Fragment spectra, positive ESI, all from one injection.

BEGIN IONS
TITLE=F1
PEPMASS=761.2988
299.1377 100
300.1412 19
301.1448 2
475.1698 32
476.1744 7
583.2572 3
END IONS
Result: [M+H]+ of C39H44N4O12; a weak lead is Bilirubin glucuronide, C=CC1=C(C)C(=Cc2[nH]c(Cc3[nH]c(C=C4NC(=O)C(C)=C4C=C)c(C)c3CCC(=O)O)c(CCC(=O)OC3OC(C(=O)O)C(O)C(O)C3O)c2C)NC1=O or something close to it. Confidence 0.53. Eluted at 343 s.
Ranked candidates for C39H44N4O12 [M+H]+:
  Bilirubin glucuronide, C=CC1=C(C)C(=Cc2[nH]c(Cc3[nH]c(C=C4NC(=O)C(C)=C4C=C)c(C)c3CCC(=O)O)c(CCC(=O)OC3OC(C(=O)O)C(O)C(O)C3O)c2C)NC1=O (0.23)
  mono(glucosyluronic acid)bilirubin, C=CC1=C(C)C(=Cc2[nH]c(Cc3[nH]c(C=C4NC(=O)C(C)=C4C=C)c(C)c3CCC(=O)OC3OC(C(=O)O)C(O)C(O)C3O)c(CCC(=O)O)c2C)NC1=O (0.21)
  C=CC1=C(C)C(=Cc2[nH]c(Cc3[nH]c(C=C4NC(=O)C(C)=C4C=C)c(C)c3CCC(=O)O)c(CCC(=O)OC3C(O)C(O)OC(C(=O)O)C3O)c2C)NC1=O (0.03)
  C=CC1=C(C)C(=Cc2[nH]c(Cc3[nH]c(C=C4NC(=O)C(C)=C4C=C)c(C)c3CCC(=O)O)c(CCC(=O)OC3C(O)OC(C(=O)O)C(O)C3O)c2C)NC1=O (0.03)
  not listed (0.50)
Assigned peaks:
  m/z 299.1377 C17H19N2O3+
  m/z 475.1698 C23H27N2O9+

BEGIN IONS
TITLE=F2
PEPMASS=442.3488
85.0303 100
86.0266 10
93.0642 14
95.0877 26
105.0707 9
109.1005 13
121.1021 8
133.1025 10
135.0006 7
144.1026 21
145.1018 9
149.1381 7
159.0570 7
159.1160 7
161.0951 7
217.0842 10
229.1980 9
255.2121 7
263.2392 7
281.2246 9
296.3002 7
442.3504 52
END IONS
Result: Best ion formula, uncertain: C25H48NO5+. Much of the strong signal is not assigned to this ion. Eluted at 347 s.

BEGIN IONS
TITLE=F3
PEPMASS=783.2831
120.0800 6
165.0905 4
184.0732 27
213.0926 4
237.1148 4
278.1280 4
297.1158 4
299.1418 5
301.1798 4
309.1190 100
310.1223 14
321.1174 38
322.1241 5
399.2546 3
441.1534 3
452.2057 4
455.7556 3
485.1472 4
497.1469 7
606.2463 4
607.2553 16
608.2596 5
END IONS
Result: Losses from the precursor: C6H8O6 to 607.2553. Small ions: 120.0800 C8H10N+. Formula: undetermined. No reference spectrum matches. Eluted at 351 s.

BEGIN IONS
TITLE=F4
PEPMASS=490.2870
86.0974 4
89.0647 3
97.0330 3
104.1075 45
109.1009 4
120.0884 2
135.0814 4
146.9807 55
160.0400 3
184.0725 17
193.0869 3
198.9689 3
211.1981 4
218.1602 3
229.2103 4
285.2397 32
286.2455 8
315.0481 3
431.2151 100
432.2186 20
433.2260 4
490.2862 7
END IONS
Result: Tentatively the lipid LPC 14:0 (C22H46NO7P, [M+Na]+). Confidence 0.68. Eluted at 361 s.
Assigned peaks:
  m/z 104.1075 C5H14NO+
  m/z 146.9807 C2H5NaO4P+
  m/z 431.2151 C19H37NaO7P+ (loss of C3H9N)
  m/z 490.2862 C22H46NNaO7P+ (precursor)

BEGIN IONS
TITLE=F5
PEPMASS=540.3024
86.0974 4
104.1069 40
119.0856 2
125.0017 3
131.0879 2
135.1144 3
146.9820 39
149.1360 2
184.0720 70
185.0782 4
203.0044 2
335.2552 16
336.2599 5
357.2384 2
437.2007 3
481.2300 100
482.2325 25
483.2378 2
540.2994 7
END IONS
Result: Likely the lipid LPC 18:3 (C26H48NO7P, [M+Na]+). Confidence 0.90. Eluted at 365 s.
Assigned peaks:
  m/z 104.1069 C5H14NO+
  m/z 146.9820 C2H5NaO4P+
  m/z 184.0720 C9H12O4+•
  m/z 335.2552 C19H36NaO3+
  m/z 481.2300 C23H39NaO7P+ (loss of C3H9N)
  m/z 540.2994 C26H48NNaO7P+ (precursor)

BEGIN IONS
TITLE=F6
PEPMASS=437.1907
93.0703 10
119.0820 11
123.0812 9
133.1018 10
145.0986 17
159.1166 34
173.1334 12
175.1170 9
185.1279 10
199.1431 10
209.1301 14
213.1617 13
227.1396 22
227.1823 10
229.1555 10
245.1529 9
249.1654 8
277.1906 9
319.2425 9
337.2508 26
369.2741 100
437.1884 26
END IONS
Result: Best ion formula, uncertain: C24H30NaO6+. Eluted at 366 s.

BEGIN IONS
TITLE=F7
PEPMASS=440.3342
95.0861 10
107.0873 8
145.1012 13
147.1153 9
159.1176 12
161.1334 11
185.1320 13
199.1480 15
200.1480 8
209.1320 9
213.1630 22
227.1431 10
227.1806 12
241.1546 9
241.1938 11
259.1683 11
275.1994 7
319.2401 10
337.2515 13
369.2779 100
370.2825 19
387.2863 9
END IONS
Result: Likely Cholic Acid, Methyl Ester, COC(=O)CCC(C)C1CCC2C3C(O)CC4CC(O)CCC4(C)C3CC(O)C12C or a close isomer (C25H42O5, [M+NH4]+). Confidence 0.85. Eluted at 367 s.
Ranked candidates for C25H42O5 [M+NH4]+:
  Cholic Acid, Methyl Ester, COC(=O)CCC(C)C1CCC2C3C(O)CC4CC(O)CCC4(C)C3CC(O)C12C (0.09)
  COC(=O)CCC(C)C1CC(O)C2C3C(O)CC4CC(O)CCC4(C)C3CCC12C (0.06)
  not listed (0.85)
Assigned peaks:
  m/z 95.0861 C7H11+
  m/z 145.1012 C11H13+
  m/z 159.1176 C12H15+
  m/z 185.1320 C14H17+
  m/z 199.1480 C15H19+
  m/z 209.1320 C16H17+
  m/z 213.1630 C16H21+
  m/z 227.1431 C16H19O+
  m/z 241.1938 C18H25+ (loss of C7H21NO5)
  m/z 337.2515 C24H33O+ (loss of CH13NO4)
  m/z 369.2779 C25H37O2+ (loss of H9NO3)

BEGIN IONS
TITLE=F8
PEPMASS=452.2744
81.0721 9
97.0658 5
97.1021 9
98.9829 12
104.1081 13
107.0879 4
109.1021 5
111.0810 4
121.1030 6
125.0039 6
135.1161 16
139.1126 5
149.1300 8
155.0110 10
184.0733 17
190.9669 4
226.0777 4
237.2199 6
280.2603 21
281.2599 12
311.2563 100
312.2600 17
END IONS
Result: The ion is C21H43NO7P+. Class: Glycerophospholipids. This scan alone may not settle the call. Confidence 0.98. Eluted at 369 s.
Assigned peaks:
  m/z 109.1021 C8H13+
  m/z 111.0810 C7H11O+
  m/z 135.1161 C10H15+
  m/z 139.1126 C9H15O+
  m/z 155.0110 C3H8O5P+
  m/z 184.0733 C5H15NO4P+
  m/z 237.2199 C16H29O+
  m/z 311.2563 C19H35O3+ (loss of C2H8NO4P)

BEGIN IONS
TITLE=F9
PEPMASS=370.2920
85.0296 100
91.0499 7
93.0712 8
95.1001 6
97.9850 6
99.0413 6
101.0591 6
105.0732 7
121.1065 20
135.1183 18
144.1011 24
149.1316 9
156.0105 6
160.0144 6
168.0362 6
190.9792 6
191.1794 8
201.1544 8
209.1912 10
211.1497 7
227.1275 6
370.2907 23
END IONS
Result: The ion is C21H40NO4+. Eluted at 369 s.

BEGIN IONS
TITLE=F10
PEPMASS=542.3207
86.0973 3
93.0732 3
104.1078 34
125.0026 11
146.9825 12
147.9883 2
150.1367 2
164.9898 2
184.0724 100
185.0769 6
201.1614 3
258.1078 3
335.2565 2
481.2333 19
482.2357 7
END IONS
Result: Likely the lipid LPC 20:5 (C28H48NO7P, [M+H]+). Confidence 0.79. Eluted at 370 s.
Assigned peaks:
  m/z 104.1078 C5H14NO+
  m/z 184.0724 C5H15NO4P+

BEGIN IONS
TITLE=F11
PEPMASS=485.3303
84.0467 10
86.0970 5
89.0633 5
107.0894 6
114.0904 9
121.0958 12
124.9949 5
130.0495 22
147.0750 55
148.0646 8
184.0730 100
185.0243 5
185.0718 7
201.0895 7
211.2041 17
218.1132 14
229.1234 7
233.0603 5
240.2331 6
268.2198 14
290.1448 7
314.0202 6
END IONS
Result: Best ion formula, uncertain: C22H50N2O7P+. This ion alone may not settle the call. Eluted at 370 s.

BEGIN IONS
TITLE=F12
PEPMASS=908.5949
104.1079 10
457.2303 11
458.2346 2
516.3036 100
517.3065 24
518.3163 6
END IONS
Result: Best ion formula, uncertain: C50H87NO11P+. This scan alone may not settle the call. Confidence 0.68. Eluted at 372 s.

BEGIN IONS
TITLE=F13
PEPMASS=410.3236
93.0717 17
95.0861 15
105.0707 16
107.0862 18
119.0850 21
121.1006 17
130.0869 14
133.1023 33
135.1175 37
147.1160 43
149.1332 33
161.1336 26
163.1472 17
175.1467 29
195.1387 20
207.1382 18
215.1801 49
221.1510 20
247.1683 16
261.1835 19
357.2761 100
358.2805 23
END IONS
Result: The ion is C24H44NO4+. This scan alone may not settle the call. Eluted at 372 s.

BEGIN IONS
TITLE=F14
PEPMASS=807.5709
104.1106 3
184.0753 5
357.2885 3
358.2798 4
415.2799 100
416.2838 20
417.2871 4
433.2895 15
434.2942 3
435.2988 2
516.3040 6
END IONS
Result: The ion is C48H80NaO8+. This scan alone may not settle the call. Confidence 0.95. Eluted at 373 s.
Assigned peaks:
  m/z 415.2799 C24H40NaO4+
  m/z 433.2895 C33H37+

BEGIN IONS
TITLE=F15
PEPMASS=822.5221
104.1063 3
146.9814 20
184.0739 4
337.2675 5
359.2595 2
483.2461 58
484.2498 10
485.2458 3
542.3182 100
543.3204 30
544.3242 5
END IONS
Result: Best ion formula, uncertain: C45H77NO10P+. The call may need more than this one scan. Eluted at 377 s.

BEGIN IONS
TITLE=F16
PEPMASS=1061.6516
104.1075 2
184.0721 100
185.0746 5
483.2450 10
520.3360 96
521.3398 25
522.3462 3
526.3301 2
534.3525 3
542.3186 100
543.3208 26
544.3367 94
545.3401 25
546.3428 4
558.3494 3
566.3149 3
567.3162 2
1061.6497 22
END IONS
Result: Best ion formula, uncertain: C52H100N2NaO14P2+. Much of the strong signal is not assigned to this ion. Eluted at 379 s.

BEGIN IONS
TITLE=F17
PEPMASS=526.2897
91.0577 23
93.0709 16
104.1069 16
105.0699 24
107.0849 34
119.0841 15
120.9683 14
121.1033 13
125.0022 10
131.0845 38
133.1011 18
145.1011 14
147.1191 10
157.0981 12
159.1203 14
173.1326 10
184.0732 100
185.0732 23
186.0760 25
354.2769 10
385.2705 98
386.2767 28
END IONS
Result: The ion is C27H45NO7P+. This scan alone may not settle the call. Confidence 0.97. Eluted at 380 s.
Assigned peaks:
  m/z 104.1069 C5H14NO+
  m/z 105.0699 C8H9+
  m/z 107.0849 C8H11+
  m/z 120.9683 C2H2O4P+
  m/z 131.0845 C10H11+
  m/z 133.1011 C10H13+
  m/z 145.1011 C11H13+
  m/z 173.1326 C13H17+
  m/z 184.0732 C5H15NO4P+

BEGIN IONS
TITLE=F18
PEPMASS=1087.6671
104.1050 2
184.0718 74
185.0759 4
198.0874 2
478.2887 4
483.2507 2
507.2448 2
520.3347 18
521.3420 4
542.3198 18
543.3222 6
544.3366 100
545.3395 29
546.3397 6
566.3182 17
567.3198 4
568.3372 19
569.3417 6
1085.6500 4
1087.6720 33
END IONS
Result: The ion is C56H101N2O14P2+. Much of the strong signal is not assigned to this ion. Eluted at 380 s.

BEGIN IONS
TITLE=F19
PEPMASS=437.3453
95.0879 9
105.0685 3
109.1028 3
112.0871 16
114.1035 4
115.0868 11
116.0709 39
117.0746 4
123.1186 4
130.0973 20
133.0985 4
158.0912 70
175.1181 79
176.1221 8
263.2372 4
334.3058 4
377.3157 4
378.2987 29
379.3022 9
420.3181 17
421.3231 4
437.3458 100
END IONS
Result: Tentatively the lipid FA 18:2 amide of arginine (C24H44N4O3, [M+H]+). Confidence 0.50. Eluted at 381 s.
Assigned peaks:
  m/z 112.0871 C5H10N3+
  m/z 115.0868 C5H11N2O+
  m/z 116.0709 C5H10NO2+
  m/z 130.0973 C5H12N3O+
  m/z 175.1181 C6H15N4O2+
  m/z 263.2372 C18H31O+ (loss of C6H14N4O2)
  m/z 334.3058 C17H40N3O3+ (loss of C7H5N)
  m/z 377.3157 C23H41N2O2+ (loss of CH4N2O)
  m/z 437.3458 C24H45N4O3+ (precursor)

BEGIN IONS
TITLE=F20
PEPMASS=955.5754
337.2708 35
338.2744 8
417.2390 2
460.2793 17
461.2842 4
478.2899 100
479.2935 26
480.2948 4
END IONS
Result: Best ion formula, uncertain: C46H89N2O14P2+. Class: Glycerophospholipids. Confidence 0.82. Eluted at 381 s.
Assigned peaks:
  m/z 337.2708 C16H37N2O5+

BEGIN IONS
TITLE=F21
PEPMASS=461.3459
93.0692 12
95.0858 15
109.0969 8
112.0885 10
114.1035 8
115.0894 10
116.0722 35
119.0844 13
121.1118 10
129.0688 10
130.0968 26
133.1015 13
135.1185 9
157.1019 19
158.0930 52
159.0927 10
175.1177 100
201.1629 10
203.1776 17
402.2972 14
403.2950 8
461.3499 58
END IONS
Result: Tentatively the lipid FA 20:4 amide of arginine (C26H44N4O3, [M+H]+). Eluted at 384 s.

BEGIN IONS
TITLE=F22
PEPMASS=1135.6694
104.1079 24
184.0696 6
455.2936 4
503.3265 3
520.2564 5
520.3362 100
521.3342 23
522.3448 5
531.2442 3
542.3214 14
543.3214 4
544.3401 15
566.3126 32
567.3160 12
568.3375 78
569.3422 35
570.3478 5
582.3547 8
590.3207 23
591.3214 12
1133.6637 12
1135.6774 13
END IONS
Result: Best ion formula, uncertain: C60H101N2O14P2+. This scan alone may not settle the call. Much of the strong signal is not assigned to this ion. Eluted at 385 s.

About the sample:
Organism or sample type: Mus musculus
MS platform: maXis 4G
Preparation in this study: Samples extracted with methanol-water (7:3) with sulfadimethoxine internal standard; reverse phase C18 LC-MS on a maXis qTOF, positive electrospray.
Extract: methanol-water (7:3)
Treatment: vehicle
Material: jejunum
Data set: Bile acids gavage experiment
